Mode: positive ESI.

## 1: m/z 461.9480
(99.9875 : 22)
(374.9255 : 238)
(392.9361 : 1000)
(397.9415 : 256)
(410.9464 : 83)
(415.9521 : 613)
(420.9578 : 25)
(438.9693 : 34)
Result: Reads as inorganic or metal-containing ion. It comes off at 400 s.

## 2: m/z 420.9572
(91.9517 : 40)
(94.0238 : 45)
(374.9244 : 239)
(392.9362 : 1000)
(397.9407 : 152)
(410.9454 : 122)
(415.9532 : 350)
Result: Reads as inorganic or metal-containing ion. It comes off at 404 s.

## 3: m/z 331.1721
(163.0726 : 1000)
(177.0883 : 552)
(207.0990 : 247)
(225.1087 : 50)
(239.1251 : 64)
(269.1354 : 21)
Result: Tentative composition C12H23N6O5+. It comes off at 352 s.
Ranked candidates: COCN(COC)c1nc(NC=O)nc(N(COC)COC)n1 as [M+H]+ 8%; COCN(CO)c1nc(N(CO)COC)nc(N(CO)COC)n1 as [M+H-H2O]+ 6%; COCN(CO)c1nc(N(CO)CO)nc(N(COC)COC)n1 as [M+H-H2O]+ 3%; not listed 83%
Peak assignments: 239.1251 = C9H15N6O2+; 207.0990 = C7H15N2O5+

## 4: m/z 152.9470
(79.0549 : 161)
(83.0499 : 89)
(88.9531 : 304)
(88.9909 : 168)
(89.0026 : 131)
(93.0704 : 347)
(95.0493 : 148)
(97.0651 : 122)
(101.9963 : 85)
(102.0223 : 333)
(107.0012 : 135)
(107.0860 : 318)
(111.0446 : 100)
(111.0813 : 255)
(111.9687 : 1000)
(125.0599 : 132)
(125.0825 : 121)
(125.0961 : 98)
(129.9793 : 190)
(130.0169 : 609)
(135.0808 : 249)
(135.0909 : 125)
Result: Formula: undetermined. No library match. It comes off at 303 s.

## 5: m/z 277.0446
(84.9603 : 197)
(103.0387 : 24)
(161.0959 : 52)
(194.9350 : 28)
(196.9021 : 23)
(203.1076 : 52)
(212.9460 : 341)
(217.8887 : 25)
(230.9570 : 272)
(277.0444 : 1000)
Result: Reads as inorganic or metal-containing ion. It comes off at 313 s.

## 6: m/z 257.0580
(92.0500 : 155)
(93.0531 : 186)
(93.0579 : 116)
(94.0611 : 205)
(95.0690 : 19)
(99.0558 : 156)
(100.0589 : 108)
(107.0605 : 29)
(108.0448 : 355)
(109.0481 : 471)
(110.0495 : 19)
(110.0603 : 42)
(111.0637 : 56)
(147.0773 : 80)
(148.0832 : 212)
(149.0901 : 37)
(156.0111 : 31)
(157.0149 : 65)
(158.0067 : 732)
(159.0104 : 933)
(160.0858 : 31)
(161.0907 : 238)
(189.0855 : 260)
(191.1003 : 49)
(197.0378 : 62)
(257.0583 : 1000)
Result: Low-mass fragments fit 108.0448 C6H6NO+, 99.0558 C4H7N2O+, 92.0500 C6H6N+. Formula: undetermined. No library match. It comes off at 310 s.

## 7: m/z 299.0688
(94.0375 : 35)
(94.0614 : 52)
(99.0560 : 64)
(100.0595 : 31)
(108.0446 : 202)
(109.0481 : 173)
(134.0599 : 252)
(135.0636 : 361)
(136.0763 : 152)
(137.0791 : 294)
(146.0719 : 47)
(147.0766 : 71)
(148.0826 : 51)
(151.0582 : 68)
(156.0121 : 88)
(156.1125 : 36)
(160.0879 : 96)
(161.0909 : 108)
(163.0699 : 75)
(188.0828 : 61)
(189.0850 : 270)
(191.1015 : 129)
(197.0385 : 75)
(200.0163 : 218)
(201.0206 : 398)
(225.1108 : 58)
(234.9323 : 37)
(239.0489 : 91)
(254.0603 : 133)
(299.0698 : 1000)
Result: Precursor loses C2H4O2 to 239.0489. Low-mass fragments fit 147.0766 C5H11N2O3+, 146.0719 C8H8N3+, 136.0763 C8H10NO+, 108.0446 C6H6NO+, 99.0560 C4H7N2O+. Possible markers: 136.0763 (tyrosine immonium). Formula: undetermined. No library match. It comes off at 338 s.

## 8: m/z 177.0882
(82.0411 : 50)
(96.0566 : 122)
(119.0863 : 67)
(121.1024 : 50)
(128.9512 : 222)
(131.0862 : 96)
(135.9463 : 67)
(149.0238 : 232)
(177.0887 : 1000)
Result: Tentative composition C9H14NaO2+. This ion alone may not settle the call. It comes off at 405 s.

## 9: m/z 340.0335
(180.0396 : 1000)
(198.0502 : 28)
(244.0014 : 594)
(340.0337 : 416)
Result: Candidate ion formulas, none certain: C13H15N3O2PS2+ (score 0.09, explains 90%). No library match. It comes off at 336 s.

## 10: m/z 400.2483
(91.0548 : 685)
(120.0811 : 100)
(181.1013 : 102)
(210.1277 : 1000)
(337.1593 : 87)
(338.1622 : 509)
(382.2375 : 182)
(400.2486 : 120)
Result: C24H34NO4+; most likely C24H33NO4 as [M+H]+. No structure assigned. It comes off at 410 s.
Peak assignments: 400.2486 = C24H34NO4+ precursor; 382.2375 = C24H32NO3+; 210.1277 = C15H16N+; 181.1013 = C14H13+; 120.0811 = C8H10N+; 91.0548 = C7H7+

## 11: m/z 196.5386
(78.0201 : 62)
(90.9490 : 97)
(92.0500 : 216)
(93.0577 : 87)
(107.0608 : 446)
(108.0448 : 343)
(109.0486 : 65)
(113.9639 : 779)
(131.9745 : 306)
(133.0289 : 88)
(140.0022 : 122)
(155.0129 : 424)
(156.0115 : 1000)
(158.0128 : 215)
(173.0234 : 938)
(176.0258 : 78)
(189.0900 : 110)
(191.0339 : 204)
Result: Formula: undetermined. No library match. It comes off at 309 s.

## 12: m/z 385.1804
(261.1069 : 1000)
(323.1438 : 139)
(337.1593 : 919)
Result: Tentative composition C13H26N6NaO6+. It comes off at 333 s.
Ranked candidates for C13H26N6O6 [M+Na]+: COCN(COC)c1nc(N(CO)CO)nc(N(COC)COC)n1 32%; COCN(CO)c1nc(N(CO)COC)nc(N(COC)COC)n1 12%; not listed 56%
Peak assignments: 337.1593 = C12H22N6NaO4+; 323.1438 = C11H20N6NaO4+; 261.1069 = C8H18N2NaO6+

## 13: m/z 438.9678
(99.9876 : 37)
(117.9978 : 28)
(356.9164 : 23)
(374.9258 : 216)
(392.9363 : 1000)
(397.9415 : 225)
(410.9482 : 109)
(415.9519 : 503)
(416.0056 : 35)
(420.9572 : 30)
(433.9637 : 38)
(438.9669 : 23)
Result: Reads as inorganic or metal-containing ion. It comes off at 402 s.

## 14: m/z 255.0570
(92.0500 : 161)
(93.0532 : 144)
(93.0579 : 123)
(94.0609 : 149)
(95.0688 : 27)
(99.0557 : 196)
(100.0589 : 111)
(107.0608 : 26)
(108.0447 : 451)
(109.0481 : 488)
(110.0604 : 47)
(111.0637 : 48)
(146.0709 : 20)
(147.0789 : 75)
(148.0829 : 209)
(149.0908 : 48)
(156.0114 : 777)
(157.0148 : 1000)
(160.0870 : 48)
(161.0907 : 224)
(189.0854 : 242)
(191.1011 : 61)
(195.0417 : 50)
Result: Low-mass fragments fit 99.0557 C4H7N2O+, 92.0500 C6H6N+. Formula: undetermined. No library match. It comes off at 309 s.

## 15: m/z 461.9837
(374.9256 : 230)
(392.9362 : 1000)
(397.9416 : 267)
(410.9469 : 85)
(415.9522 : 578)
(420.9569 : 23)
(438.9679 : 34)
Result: Reads as inorganic or metal-containing ion. It comes off at 401 s.

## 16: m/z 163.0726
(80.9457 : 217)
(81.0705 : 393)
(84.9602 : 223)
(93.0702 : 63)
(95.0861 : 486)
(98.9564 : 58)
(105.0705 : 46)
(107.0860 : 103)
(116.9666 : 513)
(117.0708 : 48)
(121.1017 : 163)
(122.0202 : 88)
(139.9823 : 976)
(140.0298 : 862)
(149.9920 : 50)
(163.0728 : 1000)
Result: Low-mass fragments fit 107.0860 C8H11+, 95.0861 C7H11+, 93.0702 C7H9+, 81.0705 C6H9+. Formula: undetermined. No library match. It comes off at 345 s.

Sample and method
Instrument: Q Exactive
Run type: standard
Material: 25 xenobiotic standards
Data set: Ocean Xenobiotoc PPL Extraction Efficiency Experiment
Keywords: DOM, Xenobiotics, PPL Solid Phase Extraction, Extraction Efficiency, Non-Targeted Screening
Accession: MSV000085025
